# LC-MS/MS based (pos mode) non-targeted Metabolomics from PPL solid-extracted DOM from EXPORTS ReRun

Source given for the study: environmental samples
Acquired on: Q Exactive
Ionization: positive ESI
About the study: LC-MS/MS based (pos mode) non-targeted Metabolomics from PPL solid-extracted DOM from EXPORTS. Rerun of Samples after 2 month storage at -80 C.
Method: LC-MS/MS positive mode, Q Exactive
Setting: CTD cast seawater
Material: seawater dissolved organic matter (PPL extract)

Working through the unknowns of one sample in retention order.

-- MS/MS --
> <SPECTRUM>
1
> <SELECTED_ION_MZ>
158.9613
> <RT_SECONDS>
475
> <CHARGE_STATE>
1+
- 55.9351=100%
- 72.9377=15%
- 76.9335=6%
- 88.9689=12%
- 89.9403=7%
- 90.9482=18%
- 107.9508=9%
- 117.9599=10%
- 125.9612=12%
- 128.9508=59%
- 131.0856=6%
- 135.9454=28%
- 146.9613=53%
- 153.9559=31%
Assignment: Likely inorganic or metal-containing ion.

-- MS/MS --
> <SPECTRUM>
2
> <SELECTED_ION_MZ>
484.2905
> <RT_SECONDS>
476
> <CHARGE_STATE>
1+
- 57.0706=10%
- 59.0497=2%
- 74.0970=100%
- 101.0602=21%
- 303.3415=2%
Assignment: Tentative composition C25H42NO8+. A better scan would help confirm this.
Peak formulas, by exact mass: 101.0602 C5H9O2+ | 74.0970 C4H12N+ | 57.0706 C4H9+

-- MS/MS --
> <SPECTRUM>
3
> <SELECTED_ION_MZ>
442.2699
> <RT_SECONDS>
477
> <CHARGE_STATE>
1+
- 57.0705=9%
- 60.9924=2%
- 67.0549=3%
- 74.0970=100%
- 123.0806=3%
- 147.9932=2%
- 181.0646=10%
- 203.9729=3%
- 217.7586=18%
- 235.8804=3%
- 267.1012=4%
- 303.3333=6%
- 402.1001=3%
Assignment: Ranked ion formulas (unconfirmed): C25H36N3O4+ (55% of fragment height). Top candidate: [M+H]+ of C25H35N3O4. Under C25H36N3O4+: main product ions: 181.0646 C13H9O+, 74.0970 C4H12N+, 57.0705 C4H9+.

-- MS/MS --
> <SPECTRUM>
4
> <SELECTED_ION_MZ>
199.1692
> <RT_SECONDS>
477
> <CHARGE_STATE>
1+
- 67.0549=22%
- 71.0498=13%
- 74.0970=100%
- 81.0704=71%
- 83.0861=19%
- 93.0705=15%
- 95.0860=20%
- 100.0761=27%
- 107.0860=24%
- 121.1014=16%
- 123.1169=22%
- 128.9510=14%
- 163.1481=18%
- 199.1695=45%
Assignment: The ion is C12H23O2+.
Peak formulas, by exact mass: 199.1695 C12H23O2+ precursor | 163.1481 C12H19+ loss of 2 H2O | 123.1169 C9H15+ loss of C3H8O2 | 121.1014 C9H13+ loss of C3H10O2 | 107.0860 C8H11+ loss of C4H12O2 | 95.0860 C7H11+ loss of C5H12O2 | 93.0705 C7H9+ loss of C5H14O2 | 83.0861 C6H11+ loss of C6H12O2 | 81.0704 C6H9+ loss of C6H14O2 | 71.0498 C4H7O+ loss of C8H16O | 67.0549 C5H7+ loss of C7H16O2

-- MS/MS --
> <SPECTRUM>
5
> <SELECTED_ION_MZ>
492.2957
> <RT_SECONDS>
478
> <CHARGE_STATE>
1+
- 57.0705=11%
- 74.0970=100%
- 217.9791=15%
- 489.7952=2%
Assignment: Fragments with one fitting formula: 74.0970 C4H12N+, 57.0705 C4H9+. Ranked ion formulas (unconfirmed): C27H42NO7+ (62% of fragment height).

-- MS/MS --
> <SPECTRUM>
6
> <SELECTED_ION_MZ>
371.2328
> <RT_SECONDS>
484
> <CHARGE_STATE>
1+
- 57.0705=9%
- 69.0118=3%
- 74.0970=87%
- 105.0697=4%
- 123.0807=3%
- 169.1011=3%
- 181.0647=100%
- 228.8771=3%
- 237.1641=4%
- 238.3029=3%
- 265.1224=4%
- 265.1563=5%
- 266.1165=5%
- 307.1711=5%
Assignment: Tentative composition C22H31N2O3+.
Peak formulas, by exact mass: 307.1711 C21H23O2+ loss of CH8N2O | 265.1563 C14H21N2O3+ loss of C8H10 | 181.0647 C13H9O+ loss of C9H22N2O2 | 105.0697 C8H9+ | 74.0970 C4H12N+ | 57.0705 C4H9+

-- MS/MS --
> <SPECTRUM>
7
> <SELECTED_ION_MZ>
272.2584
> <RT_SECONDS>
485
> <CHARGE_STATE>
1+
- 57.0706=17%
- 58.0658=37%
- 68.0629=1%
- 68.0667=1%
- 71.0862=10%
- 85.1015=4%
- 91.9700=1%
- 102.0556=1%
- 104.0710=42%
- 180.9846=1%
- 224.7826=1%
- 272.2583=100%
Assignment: Likely 2-(Dodecyldimethylammonio)acetate, CCCCCCCCCCCC[N+](C)(C)CC(=O)[O-] or a close isomer (C16H33NO2, [M+H]+).
Peak formulas, by exact mass: 272.2583 C16H34NO2+ precursor | 104.0710 C4H10NO2+ loss of C12H24 | 85.1015 C6H13+ loss of C10H21NO2 | 71.0862 C5H11+ | 58.0658 C3H8N+ | 57.0706 C4H9+
Structure candidates for C16H33NO2 [M+H]+, most likely first: 2-(Dodecyldimethylammonio)acetate, CCCCCCCCCCCC[N+](C)(C)CC(=O)[O-], p=0.82 | something else, p=0.18

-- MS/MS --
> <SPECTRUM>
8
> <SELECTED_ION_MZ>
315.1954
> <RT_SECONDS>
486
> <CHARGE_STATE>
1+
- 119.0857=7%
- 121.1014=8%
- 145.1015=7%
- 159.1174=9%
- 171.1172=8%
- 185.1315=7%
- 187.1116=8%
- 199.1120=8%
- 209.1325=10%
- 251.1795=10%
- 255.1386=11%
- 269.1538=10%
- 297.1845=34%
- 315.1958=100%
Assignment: The ion is C20H27O3+.
Peak formulas, by exact mass: 315.1958 C20H27O3+ precursor | 269.1538 C18H21O2+ loss of C2H6O | 255.1386 C17H19O2+ loss of C3H8O | 251.1795 C19H23+ loss of CH2O2 + H2O | 209.1325 C16H17+ loss of C4H10O3 | 199.1120 C14H15O+ loss of C6H12O2 | 187.1116 C13H15O+ loss of C7H12O2 | 171.1172 C13H15+ loss of C7H12O3 | 159.1174 C12H15+ loss of C8H12O3 | 145.1015 C11H13+ loss of C9H14O3 | 121.1014 C9H13+ loss of C11H14O3 | 119.0857 C9H11+ loss of C11H16O3

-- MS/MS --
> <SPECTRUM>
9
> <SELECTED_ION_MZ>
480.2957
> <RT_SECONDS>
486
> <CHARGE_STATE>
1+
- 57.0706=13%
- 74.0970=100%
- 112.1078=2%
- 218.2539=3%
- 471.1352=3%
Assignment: Tentative composition C26H42NO7+. This ion alone may not settle the call.
Peak formulas, by exact mass: 74.0970 C4H12N+ | 57.0706 C4H9+

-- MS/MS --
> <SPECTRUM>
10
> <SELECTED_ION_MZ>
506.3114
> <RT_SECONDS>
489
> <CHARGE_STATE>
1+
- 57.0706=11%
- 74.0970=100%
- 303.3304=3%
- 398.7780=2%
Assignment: Fragments with one fitting formula: 74.0970 C4H12N+. Ranked ion formulas (unconfirmed): C28H44NO7+ (43% of fragment height).

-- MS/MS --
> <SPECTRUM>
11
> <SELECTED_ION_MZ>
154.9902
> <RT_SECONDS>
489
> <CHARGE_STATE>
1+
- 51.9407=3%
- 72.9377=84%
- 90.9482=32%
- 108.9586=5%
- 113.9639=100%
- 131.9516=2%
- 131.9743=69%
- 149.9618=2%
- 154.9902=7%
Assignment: Likely inorganic or metal-containing ion.

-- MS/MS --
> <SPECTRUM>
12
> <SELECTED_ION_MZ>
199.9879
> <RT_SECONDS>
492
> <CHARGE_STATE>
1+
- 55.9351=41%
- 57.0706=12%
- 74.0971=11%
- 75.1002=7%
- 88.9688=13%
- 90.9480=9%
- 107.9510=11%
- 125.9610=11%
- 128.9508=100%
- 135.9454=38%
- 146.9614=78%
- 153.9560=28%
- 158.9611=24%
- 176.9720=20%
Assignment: Likely inorganic or metal-containing ion.

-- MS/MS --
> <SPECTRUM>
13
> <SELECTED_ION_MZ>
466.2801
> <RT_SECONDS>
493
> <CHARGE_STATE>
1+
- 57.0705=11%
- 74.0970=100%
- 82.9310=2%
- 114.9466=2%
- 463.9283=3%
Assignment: Ranked ion formulas (unconfirmed): C25H40NO7+ (74% of fragment height). Under C25H40NO7+: peaks explained: 74.0970 C4H12N+, 57.0705 C4H9+.

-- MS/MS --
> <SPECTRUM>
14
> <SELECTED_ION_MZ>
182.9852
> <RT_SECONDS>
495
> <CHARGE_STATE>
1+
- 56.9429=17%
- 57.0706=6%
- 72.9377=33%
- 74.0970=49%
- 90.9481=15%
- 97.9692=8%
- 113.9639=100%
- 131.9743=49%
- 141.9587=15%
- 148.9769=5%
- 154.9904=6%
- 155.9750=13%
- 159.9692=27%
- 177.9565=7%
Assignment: Likely inorganic or metal-containing ion.

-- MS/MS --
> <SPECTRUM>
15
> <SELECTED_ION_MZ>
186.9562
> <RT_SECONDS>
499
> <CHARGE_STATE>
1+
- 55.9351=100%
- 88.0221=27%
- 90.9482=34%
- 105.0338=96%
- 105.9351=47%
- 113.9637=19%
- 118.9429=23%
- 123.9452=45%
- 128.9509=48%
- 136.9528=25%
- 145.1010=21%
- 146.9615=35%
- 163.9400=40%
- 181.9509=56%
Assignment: Likely inorganic or metal-containing ion.
